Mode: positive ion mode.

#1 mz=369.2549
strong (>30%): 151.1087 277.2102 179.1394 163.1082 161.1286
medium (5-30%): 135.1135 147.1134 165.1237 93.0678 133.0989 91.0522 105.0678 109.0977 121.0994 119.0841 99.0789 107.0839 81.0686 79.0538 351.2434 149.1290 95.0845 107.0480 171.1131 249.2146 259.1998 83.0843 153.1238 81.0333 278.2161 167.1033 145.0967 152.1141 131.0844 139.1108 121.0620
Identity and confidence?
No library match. No formula scored well. Low-mass fragments fit 165.1237 C6H17N2O3+, 163.1082 C6H15N2O3+, 149.1290 C6H17N2O2+, 147.1134 C6H15N2O2+, 79.0538 C6H7+. Eluted at 380 s.

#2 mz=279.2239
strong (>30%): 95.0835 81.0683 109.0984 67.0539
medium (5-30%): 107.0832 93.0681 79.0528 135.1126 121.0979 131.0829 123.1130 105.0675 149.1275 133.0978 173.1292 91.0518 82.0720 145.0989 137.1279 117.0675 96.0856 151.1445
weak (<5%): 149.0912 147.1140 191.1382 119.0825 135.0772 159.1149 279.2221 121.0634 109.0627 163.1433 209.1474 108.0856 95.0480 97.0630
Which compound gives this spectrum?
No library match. No formula scored well. Low-mass fragments fit 67.0539 C5H7+. Eluted at 393 s.

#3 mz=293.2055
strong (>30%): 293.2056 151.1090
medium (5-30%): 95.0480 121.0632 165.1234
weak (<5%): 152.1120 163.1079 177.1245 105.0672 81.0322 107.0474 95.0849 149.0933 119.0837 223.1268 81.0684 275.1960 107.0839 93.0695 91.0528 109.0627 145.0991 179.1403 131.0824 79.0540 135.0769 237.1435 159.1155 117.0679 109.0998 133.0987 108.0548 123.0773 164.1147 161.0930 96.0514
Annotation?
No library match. No formula scored well. Low-mass fragments fit 165.1234 C6H17N2O3+, 163.1079 C6H15N2O3+, 93.0695 C7H9+. Eluted at 375 s.

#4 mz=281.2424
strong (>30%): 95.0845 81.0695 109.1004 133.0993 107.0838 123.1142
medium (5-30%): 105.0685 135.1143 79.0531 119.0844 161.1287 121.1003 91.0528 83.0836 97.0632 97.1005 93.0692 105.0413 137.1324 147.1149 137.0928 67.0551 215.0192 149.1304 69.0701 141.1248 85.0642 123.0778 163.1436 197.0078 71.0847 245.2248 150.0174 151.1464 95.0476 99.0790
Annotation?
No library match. No formula scored well. Low-mass fragments fit 81.0695 C6H9+, 69.0701 C5H9+, 67.0551 C5H7+. Eluted at 373 s.

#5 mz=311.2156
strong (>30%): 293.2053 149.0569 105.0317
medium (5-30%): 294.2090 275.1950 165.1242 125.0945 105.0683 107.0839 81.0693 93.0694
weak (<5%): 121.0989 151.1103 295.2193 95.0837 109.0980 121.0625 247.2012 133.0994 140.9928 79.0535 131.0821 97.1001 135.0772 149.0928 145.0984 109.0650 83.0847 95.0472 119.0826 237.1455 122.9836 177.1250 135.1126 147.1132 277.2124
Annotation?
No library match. No formula scored well. Losses from the precursor: H2O to 293.2053. Low-mass fragments fit 93.0694 C7H9+, 81.0693 C6H9+. Eluted at 375 s.

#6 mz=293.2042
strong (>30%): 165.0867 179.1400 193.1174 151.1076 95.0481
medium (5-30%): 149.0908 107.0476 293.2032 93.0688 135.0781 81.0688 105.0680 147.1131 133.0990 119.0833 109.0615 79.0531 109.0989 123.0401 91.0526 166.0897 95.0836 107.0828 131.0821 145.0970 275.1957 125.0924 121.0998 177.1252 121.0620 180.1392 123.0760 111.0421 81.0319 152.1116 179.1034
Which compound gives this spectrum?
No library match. No formula scored well. Eluted at 386 s.

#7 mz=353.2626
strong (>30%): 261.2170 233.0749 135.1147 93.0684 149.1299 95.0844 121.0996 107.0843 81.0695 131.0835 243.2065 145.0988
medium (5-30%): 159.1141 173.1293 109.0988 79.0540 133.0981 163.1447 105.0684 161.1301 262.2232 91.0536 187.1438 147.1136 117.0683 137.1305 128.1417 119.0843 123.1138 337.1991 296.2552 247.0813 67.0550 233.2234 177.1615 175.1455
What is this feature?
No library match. No formula scored well. Low-mass fragments fit 81.0695 C6H9+, 79.0540 C6H7+, 67.0550 C5H7+. Eluted at 372 s.

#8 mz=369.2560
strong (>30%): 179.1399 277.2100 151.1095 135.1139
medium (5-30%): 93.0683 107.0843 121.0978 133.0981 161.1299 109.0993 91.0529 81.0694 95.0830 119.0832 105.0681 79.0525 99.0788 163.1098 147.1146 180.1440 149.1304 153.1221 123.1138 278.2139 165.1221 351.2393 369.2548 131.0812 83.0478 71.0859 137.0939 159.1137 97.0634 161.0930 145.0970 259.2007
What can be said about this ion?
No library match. No formula scored well. Low-mass fragments fit 145.0970 C6H13N2O2+, 131.0812 C5H11N2O2+, 81.0694 C6H9+, 71.0859 C5H11+. Eluted at 379 s.

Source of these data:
Source: Homo sapiens
MS platform: maXis
Study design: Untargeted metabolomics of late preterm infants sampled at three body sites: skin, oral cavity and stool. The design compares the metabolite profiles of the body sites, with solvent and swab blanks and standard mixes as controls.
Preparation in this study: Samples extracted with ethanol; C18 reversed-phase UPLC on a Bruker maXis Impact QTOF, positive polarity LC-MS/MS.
Sample: material: feces; method: C18 RP-UPLC maXis Impact positive mode; clinical group: healthy late preterm infant
Tags: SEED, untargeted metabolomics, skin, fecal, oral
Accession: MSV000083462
